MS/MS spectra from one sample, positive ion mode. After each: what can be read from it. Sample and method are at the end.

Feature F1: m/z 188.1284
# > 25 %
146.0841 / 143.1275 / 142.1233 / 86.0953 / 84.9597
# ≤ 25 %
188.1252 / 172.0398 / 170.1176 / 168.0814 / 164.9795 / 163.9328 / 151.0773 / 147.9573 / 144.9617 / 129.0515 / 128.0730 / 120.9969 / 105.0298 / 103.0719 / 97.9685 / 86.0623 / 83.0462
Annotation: C9H18NO3+; most likely C9H17NO3 as [M+H]+. No structure assigned. Much of the strong signal is not assigned to this ion. Elutes at 0.8 min.

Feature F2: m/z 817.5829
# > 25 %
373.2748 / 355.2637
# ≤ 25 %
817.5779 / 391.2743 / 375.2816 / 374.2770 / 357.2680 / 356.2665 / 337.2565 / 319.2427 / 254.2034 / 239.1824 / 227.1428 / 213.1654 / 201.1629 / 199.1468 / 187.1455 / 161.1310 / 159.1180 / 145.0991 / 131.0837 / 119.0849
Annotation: The ion is C48H81O10+. Elutes at 4.0 min.

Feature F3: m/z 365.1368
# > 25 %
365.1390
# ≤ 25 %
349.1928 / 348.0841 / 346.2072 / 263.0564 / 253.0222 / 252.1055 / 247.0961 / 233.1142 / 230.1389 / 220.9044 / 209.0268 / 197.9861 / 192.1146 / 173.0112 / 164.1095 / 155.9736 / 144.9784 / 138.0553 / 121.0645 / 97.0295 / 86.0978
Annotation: Small ions: 138.0553 C7H8NO2+, 121.0645 C8H9O+. Elutes at 0.7 min.

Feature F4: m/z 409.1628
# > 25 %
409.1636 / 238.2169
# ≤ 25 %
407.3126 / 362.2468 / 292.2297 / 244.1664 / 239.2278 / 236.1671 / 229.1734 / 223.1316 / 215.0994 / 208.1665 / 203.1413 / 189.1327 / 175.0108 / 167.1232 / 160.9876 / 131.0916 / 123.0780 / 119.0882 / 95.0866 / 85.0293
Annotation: Best ion formula, uncertain: C22H26NaO6+. Elutes at 4.1 min.

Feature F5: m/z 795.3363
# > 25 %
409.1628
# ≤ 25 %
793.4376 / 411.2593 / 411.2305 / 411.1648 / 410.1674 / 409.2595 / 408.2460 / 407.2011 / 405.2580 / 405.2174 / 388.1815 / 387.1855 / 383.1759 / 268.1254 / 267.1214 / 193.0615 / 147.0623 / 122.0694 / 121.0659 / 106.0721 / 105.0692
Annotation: Best ion formula, uncertain: C44H52NaO12+. Estimated probability 0.73. Elutes at 4.1 min.
Assigned peaks: 409.1628 C22H26NaO6+ | 387.1855 C15H31O11+ | 105.0692 C8H9+

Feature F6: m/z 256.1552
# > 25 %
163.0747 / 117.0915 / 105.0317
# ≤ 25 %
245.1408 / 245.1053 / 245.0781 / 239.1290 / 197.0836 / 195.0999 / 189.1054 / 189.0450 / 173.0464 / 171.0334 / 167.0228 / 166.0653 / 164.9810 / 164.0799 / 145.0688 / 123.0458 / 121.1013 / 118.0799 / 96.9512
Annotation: C13H22NO4+; most likely C13H18O4 as [M+NH4]+. No structure assigned. A better scan would help confirm this. Estimated probability 0.90. Elutes at 3.6 min.
Assigned peaks: 163.0747 C10H11O2+ (C3H11NO2 lost) | 121.1013 C9H13+ | 117.0915 C6H13O2+

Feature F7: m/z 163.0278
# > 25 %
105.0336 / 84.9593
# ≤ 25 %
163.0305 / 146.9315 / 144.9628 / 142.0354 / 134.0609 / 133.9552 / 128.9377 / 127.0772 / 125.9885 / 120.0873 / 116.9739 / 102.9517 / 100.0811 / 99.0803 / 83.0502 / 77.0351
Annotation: Reads as inorganic or metal-containing ion. Estimated probability 0.80. Elutes at 2.3 min.

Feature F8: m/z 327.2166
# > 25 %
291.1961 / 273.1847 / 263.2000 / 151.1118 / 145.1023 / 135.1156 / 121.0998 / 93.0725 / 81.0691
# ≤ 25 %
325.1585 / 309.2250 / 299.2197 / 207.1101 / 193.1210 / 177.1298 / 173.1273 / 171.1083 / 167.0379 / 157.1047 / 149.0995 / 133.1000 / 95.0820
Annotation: Best ion formula, uncertain: C18H31O5+. Elutes at 4.1 min.

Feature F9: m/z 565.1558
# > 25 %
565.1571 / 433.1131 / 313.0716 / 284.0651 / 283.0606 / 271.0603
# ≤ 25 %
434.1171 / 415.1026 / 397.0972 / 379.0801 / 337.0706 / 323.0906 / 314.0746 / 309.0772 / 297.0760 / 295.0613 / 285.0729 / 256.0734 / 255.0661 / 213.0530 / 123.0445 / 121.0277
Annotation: Tentatively O=c1cc(-c2ccc(O)cc2)oc2c(C3OC(CO)C(O)C(O)C3OC3OC(CO)C(O)C3O)c(O)cc(O)c12 or a related isomer (C26H28O14, [M+H]+). Class: Flavonoids. Estimated probability 0.52. Elutes at 2.8 min.
Assigned peaks: 565.1571 precursor | 433.1131 C21H21O10+ | 415.1026 C21H19O9+ | 397.0972 C14H21O13+ | 337.0706 C19H13O6+ | 323.0906 C19H15O5+ | 313.0716 C17H13O6+ | 297.0760 C17H13O5+ | 283.0606 C16H11O5+ | 271.0603 C15H11O5+ | 256.0734 C15H12O4+• | 255.0661 C15H11O4+ | 123.0445 C7H7O2+ | 121.0277 C7H5O2+
Candidates for C26H28O14 [M+H]+, with the chance of each: Isovitexin 2''-O-arabinoside, O=c1cc(-c2ccc(O)cc2)oc2cc(O)c(C3OC(CO)C(O)C(O)C3OC3OCC(O)C(O)C3O)c(O)c12: 10% | O=c1cc(-c2ccc(O)cc2)oc2c(C3OC(CO)C(O)C(O)C3OC3OCC(O)C(O)C3O)c(O)cc(O)c12: 6% | O=c1cc(-c2ccc(O)cc2)oc2c(C3OC(CO)C(O)C(O)C3OC3OC(CO)C(O)C3O)c(O)cc(O)c12: 4% | not listed: 80%

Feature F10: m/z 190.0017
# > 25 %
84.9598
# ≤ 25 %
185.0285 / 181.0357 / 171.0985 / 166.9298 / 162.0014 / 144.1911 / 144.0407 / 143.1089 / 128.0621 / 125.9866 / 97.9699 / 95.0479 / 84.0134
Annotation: Reads as inorganic or metal-containing ion. A better scan would help confirm this. Estimated probability 0.77. Elutes at 2.3 min.

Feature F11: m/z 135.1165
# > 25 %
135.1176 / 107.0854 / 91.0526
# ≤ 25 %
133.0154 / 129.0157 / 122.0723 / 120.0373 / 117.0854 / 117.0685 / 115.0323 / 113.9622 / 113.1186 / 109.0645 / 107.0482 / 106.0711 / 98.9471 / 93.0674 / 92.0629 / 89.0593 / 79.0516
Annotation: Best ion formula, uncertain: C10H15+. Elutes at 3.3 min.

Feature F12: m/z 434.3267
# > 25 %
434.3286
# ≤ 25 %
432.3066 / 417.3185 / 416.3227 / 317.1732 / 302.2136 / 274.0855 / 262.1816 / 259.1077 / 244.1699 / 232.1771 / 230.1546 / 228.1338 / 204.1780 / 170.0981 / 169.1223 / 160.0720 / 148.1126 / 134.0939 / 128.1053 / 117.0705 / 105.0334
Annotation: Best ion formula, uncertain: C26H44NO4+. Elutes at 3.8 min.

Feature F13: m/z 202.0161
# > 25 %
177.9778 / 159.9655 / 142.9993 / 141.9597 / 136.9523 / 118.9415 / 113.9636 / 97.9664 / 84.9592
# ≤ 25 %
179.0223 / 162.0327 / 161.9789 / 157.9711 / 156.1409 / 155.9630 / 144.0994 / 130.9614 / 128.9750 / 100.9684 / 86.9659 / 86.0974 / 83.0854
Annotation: Reads as inorganic or metal-containing ion. Estimated probability 0.65. Elutes at 1.6 min.

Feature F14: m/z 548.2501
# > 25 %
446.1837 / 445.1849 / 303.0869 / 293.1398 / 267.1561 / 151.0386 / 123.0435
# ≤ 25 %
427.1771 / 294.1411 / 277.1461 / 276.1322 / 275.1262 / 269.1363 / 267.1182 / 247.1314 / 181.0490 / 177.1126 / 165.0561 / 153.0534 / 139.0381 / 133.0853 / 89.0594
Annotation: The ion is C28H38NO10+. Estimated probability 0.92. Elutes at 2.9 min.
Assigned peaks: 445.1849 C24H29O8+ | 427.1771 C27H25NO4+• | 303.0869 C16H15O6+ | 277.1461 C19H19NO+• | 181.0490 C9H9O4+ | 177.1126 C8H17O4+ | 151.0386 C8H7O3+ | 139.0381 C7H7O3+ | 133.0853 C6H13O3+ | 123.0435 C7H7O2+ | 89.0594 C4H9O2+

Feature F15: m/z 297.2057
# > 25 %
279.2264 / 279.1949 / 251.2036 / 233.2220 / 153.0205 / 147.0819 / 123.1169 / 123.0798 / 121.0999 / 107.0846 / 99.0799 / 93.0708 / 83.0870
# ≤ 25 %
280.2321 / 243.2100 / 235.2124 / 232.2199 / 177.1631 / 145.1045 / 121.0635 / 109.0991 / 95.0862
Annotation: Best ion formula, uncertain: C17H29O4+. Much of the strong signal is not assigned to this ion. Elutes at 4.2 min.

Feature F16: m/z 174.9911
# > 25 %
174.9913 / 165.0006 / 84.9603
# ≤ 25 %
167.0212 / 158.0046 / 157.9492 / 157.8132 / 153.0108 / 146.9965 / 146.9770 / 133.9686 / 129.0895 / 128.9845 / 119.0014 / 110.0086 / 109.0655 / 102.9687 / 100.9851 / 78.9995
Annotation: Reads as calcium adduct ion (CaC4H7O5+). A better scan would help confirm this. Estimated probability 0.81. Elutes at 2.0 min.

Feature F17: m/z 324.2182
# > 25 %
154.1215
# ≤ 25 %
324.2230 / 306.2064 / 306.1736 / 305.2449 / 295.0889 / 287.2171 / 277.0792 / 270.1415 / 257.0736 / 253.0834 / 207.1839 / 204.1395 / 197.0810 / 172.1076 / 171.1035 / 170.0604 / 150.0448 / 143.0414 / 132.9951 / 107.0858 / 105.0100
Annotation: Best ion formula, uncertain: C18H30NO4+. A better scan would help confirm this. Elutes at 3.8 min.

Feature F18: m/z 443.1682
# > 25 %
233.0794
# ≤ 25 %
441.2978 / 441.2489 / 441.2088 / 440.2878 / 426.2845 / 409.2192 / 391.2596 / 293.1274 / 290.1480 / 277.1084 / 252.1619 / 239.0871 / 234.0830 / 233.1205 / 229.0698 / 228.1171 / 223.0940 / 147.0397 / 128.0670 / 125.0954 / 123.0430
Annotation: Best ion formula, uncertain: C22H28NaO8+. Elutes at 3.2 min.

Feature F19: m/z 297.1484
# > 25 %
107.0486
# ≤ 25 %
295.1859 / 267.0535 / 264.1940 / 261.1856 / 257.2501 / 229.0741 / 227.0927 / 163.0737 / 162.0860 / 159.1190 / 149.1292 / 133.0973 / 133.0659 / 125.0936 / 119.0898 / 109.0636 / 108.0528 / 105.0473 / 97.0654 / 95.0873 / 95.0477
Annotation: C19H21O3+; most likely C19H20O3 as [M+H]+. No structure assigned. Estimated probability 0.81. Elutes at 3.8 min.
Assigned peaks: 107.0486 C7H7O+

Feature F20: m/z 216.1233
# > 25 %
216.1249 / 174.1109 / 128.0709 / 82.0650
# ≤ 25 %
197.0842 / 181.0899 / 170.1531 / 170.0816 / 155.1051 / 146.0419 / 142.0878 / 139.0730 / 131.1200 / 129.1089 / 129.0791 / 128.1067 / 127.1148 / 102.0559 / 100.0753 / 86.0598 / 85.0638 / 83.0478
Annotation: C10H18NO4+; most likely C10H17NO4 as [M+H]+. No structure assigned. Estimated probability 0.81. Elutes at 2.8 min.
Assigned peaks: 216.1249 precursor | 170.0816 C8H12NO3+ (C2H6O lost) | 128.1067 C7H14NO+ (C3H4O3 lost) | 128.0709 C6H10NO2+ (C4H8O2 lost) | 100.0753 C5H10NO+ | 86.0598 C4H8NO+ | 85.0638 C5H9O+ | 82.0650 C5H8N+

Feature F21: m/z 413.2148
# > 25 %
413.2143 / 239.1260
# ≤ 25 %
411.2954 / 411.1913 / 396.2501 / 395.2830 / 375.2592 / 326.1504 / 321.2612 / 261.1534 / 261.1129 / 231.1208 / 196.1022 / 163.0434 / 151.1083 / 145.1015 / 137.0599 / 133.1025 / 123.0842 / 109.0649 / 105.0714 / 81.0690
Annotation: Best ion formula, uncertain: C19H34NaO8+. Another ion of the same compound would help confirm this. Elutes at 3.4 min.

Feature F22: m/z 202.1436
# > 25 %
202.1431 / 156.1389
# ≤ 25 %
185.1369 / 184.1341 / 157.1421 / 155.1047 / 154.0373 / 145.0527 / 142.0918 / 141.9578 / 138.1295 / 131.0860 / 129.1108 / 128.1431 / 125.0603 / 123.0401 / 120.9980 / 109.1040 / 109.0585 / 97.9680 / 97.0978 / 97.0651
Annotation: C10H20NO3+; most likely C10H19NO3 as [M+H]+. No structure assigned. Estimated probability 0.80. Elutes at 2.8 min.
Assigned peaks: 202.1431 precursor | 184.1341 C10H18NO2+ (H2O lost) | 156.1389 C9H18NO+ (CH2O2 lost) | 131.0860 C10H11+ (H9NO3 lost) | 128.1431 C8H18N+ (C2H2O3 lost) | 125.0603 C7H9O2+ (C3H11NO lost) | 97.0651 C6H9O+

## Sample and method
Source: Homo sapiens
Mass spectrometer: maXis
Material: stool
Extract: ethanol extraction
Recent antibiotic use: <1 month
Data set: CMI - UVA Fecal Metabolomics 10.11.2018
Repository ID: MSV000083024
